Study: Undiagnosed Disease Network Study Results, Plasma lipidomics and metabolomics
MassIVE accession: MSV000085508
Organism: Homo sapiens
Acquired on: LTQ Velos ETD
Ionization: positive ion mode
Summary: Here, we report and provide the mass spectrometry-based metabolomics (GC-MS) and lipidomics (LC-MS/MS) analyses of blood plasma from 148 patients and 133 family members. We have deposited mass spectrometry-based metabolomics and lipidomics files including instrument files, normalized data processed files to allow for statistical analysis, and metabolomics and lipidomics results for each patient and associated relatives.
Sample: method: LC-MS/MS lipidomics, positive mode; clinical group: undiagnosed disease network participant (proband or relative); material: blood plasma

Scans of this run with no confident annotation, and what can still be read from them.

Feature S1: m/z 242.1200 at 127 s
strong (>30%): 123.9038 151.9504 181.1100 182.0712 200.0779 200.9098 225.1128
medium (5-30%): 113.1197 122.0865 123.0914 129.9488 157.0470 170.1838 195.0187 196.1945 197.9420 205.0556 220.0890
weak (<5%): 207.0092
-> Ion formula probably C12H20NO2S+. A better scan would help confirm this. Some main peaks are unassigned, so the spectrum may be mixed.

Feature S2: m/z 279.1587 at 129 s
strong (>30%): 149.0231 [C8H5O3+]
medium (5-30%): 198.8955
weak (<5%): 163.8306 229.9223 239.9192 270.8722
-> Likely formula C16H22O4 ([M+H]+, ion C16H23O4+). Likely class: Benzene and substituted derivatives. Estimated probability 0.91.
Chance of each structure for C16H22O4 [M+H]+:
Dibutyl phthalate, CCCCOC(=O)c1ccccc1C(=O)OCCCC: 30%
Diisobutyl phthalate, CC(C)COC(=O)c1ccccc1C(=O)OCC(C)C: 8%
MEHP, CCCCC(CC)COC(=O)c1ccccc1C(=O)O: 5%
Octyl hydrogen phthalate, CCCCCCCCOC(=O)c1ccccc1C(=O)O: 5%
not listed: 52%

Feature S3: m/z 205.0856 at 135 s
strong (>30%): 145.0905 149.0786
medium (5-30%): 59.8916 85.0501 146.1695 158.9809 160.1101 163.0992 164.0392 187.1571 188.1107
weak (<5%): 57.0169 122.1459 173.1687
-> Ion formula probably C12H13O3+. A better scan would help confirm this. Some main peaks are unassigned, so the spectrum may be mixed.

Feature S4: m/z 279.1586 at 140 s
strong (>30%): 149.0231 [C8H5O3+]
medium (5-30%): 279.1552
-> Likely formula C16H22O4 ([M+H]+, ion C16H23O4+). Likely class: Benzene and substituted derivatives. Estimated probability 0.77.
Chance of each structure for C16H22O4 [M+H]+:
Dibutyl phthalate, CCCCOC(=O)c1ccccc1C(=O)OCCCC: 27%
Octyl hydrogen phthalate, CCCCCCCCOC(=O)c1ccccc1C(=O)O: 6%
Diisobutyl phthalate, CC(C)COC(=O)c1ccccc1C(=O)OCC(C)C: 6%
not listed: 61%

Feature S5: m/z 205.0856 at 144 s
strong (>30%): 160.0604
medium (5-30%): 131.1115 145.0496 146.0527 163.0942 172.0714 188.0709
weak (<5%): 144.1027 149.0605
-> Ion formula probably C12H13O3+. A better scan would help confirm this.

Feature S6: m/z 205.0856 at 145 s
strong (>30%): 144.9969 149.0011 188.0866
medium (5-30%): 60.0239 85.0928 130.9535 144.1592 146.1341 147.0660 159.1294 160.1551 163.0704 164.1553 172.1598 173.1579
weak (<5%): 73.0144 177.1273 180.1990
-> Ion formula probably C12H13O3+. May be an in-source fragment. Some main peaks are unassigned, so the spectrum may be mixed.

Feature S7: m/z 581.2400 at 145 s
strong (>30%): 253.0970 [C15H13N2O2+] 295.1075 [C17H15N2O3+] 297.1228 [C17H17N2O3+] 522.2255 537.2493 [C32H33N4O4+] 581.2378 [precursor]
medium (5-30%): 251.1178 [C16H15N2O+] 402.1809 [C24H24N3O3+] 463.2123 508.2104 [C32H30NO5+] 527.2286 [C30H31N4O5+] 563.2278 [C33H31N4O5+]
weak (<5%): 283.1073 285.1237 299.1392 446.1705 464.2211 477.2290 503.2071 507.2002 519.2392 [C32H31N4O3+] 521.2190 526.2201 535.2343 [C32H31N4O4+] 566.2142
-> Likely formula C33H32N4O6 ([M+H]+, ion C33H33N4O6+). Likely class: Tetrapyrroles and derivatives. Estimated probability 0.75.

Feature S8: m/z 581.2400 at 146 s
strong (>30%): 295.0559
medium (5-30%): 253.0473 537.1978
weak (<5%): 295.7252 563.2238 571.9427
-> Ion formula probably C33H33N4O6+. A better scan would help confirm this.

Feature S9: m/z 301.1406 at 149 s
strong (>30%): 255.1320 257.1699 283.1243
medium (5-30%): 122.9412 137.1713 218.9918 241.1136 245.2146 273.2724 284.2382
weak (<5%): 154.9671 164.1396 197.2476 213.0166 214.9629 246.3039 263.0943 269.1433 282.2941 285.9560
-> The ion is C16H22NaO4+. This ion alone may not settle the call.

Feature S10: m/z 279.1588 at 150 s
strong (>30%): 149.0232 [C8H5O3+]
medium (5-30%): 98.9753 128.9531 279.1559 [precursor]
weak (<5%): 122.9191 158.9964 191.1029 203.8833 219.0165 221.1164 233.1135
-> Likely formula C16H22O4 ([M+H]+, ion C16H23O4+). Likely class: Benzene and substituted derivatives. A better scan would help confirm this. Estimated probability 0.83.
Chance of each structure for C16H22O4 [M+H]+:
Dibutyl phthalate, CCCCOC(=O)c1ccccc1C(=O)OCCCC: 12%
Diisobutyl phthalate, CC(C)COC(=O)c1ccccc1C(=O)OCC(C)C: 4%
Octyl hydrogen phthalate, CCCCCCCCOC(=O)c1ccccc1C(=O)O: 3%
not listed: 81%

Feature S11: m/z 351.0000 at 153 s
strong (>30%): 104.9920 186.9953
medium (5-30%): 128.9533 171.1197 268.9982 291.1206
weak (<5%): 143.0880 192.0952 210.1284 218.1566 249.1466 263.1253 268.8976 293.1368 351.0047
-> Probably not a sample metabolite as such: salt cluster ion, C8H12O8Na5+. Estimated probability 0.97.

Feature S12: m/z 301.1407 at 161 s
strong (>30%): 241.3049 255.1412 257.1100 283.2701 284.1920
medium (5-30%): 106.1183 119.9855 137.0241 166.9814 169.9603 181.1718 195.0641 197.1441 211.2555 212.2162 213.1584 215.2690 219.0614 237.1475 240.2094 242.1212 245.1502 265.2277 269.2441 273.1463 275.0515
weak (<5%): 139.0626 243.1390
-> Ion formula probably C16H22NaO4+. This ion alone may not settle the call.

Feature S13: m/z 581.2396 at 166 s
strong (>30%): 295.0709 [C16H11N2O4+]
medium (5-30%): 253.0348 537.2487 [C32H33N4O4+]
weak (<5%): 295.7451 297.1131 563.1323
-> Ion formula probably C33H33N4O6+. Likely class: Tetrapyrroles and derivatives. A better scan would help confirm this. Estimated probability 0.73.

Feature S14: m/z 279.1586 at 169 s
strong (>30%): 149.0230 [C8H5O3+]
medium (5-30%): 279.1548
weak (<5%): 98.9753
-> Likely formula C16H22O4 ([M+H]+, ion C16H23O4+). Likely class: Benzene and substituted derivatives. Estimated probability 0.75.
Chance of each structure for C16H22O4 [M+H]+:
Dibutyl phthalate, CCCCOC(=O)c1ccccc1C(=O)OCCCC: 29%
Diisobutyl phthalate, CC(C)COC(=O)c1ccccc1C(=O)OCC(C)C: 7%
Octyl hydrogen phthalate, CCCCCCCCOC(=O)c1ccccc1C(=O)O: 6%
not listed: 58%

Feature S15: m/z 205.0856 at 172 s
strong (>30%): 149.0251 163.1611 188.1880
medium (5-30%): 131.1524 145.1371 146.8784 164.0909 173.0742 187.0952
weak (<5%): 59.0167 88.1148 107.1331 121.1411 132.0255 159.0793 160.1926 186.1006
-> Ion formula probably C12H13O3+. A better scan would help confirm this. Some main peaks are unassigned, so the spectrum may be mixed.

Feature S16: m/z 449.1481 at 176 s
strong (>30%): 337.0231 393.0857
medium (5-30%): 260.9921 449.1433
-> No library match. Formula candidates: C20H25N4O6S+ (87% of fragment height). Losses from the precursor: C4H8 to 393.0857.

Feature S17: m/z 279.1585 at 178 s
strong (>30%): 149.0231 [C8H5O3+]
medium (5-30%): 279.1557 [precursor]
-> Likely formula C16H22O4 ([M+H]+, ion C16H23O4+). Likely class: Benzene and substituted derivatives. Estimated probability 0.77.
Chance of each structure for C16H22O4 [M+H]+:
Dibutyl phthalate, CCCCOC(=O)c1ccccc1C(=O)OCCCC: 27%
Diisobutyl phthalate, CC(C)COC(=O)c1ccccc1C(=O)OCC(C)C: 6%
Octyl hydrogen phthalate, CCCCCCCCOC(=O)c1ccccc1C(=O)O: 6%
not listed: 61%

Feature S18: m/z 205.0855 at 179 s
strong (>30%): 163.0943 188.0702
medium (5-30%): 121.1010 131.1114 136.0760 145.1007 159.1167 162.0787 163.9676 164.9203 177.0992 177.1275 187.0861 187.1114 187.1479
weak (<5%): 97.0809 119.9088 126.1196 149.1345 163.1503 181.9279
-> Ion formula probably C12H13O3+. A better scan would help confirm this.

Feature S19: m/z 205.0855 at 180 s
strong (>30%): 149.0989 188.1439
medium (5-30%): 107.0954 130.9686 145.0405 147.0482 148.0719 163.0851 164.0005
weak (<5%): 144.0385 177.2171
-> Ion formula probably C12H13O3+. A better scan would help confirm this. Some main peaks are unassigned, so the spectrum may be mixed.
